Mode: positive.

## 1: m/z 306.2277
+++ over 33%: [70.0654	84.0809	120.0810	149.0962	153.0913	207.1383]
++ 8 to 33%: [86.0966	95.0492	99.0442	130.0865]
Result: Best ion formula, uncertain: C15H32NO5+. This ion alone may not settle the call. Retention 1.3 min.
Fragment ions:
70.0654 C4H8N+
84.0809 C5H10N+
86.0966 C5H12N+
95.0492 C6H7O+
99.0442 C5H7O2+
120.0810 C8H10N+
130.0865 C6H12NO2+
149.0962 C10H13O+
153.0913 C9H13O2+
207.1383 C13H19O2+

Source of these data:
Sample origin: Homo sapiens
Mass spectrometer: Q Exactive
Study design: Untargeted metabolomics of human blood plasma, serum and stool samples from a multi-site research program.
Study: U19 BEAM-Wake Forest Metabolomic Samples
